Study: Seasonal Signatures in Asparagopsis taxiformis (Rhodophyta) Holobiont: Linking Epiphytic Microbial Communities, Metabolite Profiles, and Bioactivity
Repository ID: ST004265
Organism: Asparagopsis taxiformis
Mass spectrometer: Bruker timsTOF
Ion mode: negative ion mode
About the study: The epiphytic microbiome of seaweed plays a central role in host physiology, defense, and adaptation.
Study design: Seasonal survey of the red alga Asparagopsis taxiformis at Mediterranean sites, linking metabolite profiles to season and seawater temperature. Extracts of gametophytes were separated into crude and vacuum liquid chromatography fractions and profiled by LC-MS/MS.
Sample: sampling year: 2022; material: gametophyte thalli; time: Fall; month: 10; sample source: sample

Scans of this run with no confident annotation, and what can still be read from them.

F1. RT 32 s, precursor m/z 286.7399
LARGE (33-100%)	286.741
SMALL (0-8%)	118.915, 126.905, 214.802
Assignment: Likely inorganic or metal-containing ion. This scan alone may not settle the call.

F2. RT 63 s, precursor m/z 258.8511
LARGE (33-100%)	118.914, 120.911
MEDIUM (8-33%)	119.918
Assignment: Likely inorganic or metal-containing ion.

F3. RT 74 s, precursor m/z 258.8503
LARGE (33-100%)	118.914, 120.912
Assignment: Likely inorganic or metal-containing ion.

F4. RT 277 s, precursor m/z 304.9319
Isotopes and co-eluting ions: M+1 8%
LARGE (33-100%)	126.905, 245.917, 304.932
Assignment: Likely inorganic or metal-containing ion.

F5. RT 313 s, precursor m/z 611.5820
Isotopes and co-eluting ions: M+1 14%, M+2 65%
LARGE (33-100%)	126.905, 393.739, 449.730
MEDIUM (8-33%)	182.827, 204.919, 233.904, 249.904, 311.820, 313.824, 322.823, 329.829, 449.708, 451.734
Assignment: Likely inorganic or metal-containing ion.

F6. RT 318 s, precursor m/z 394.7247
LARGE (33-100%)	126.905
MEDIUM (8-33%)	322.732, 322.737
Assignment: Likely inorganic or metal-containing ion. This scan alone may not settle the call.

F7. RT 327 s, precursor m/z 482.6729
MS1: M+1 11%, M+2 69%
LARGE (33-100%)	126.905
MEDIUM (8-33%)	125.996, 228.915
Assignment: Likely inorganic or metal-containing ion. This scan alone may not settle the call.

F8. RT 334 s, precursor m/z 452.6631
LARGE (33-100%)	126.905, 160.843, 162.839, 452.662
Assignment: Likely inorganic or metal-containing ion.

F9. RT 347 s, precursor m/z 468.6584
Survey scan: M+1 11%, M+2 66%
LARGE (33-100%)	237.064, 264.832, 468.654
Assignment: Likely inorganic or metal-containing ion. This scan alone may not settle the call.

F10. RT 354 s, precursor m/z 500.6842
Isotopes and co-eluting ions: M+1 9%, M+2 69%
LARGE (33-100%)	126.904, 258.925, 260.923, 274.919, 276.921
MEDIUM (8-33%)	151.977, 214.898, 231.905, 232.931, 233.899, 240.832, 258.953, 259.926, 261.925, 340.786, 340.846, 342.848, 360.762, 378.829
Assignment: Likely inorganic or metal-containing ion.

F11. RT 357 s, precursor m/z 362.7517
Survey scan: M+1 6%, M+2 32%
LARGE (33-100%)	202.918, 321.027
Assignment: Likely inorganic or metal-containing ion. This scan alone may not settle the call.

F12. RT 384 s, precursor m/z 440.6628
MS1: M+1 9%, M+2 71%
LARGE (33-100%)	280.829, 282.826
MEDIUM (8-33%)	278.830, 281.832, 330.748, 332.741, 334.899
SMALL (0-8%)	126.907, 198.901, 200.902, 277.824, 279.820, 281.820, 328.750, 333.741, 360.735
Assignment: Likely inorganic or metal-containing ion.

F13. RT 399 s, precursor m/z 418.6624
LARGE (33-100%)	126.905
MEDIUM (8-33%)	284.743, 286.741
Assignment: Likely inorganic or metal-containing ion.

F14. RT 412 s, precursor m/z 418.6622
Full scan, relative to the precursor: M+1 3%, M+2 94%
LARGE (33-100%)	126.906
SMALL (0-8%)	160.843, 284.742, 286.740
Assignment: Likely inorganic or metal-containing ion.

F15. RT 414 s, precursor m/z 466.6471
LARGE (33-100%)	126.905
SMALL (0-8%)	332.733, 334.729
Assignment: Likely inorganic or metal-containing ion.

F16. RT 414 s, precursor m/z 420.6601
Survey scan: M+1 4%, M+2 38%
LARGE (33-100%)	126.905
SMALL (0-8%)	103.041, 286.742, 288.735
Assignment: Likely inorganic or metal-containing ion.
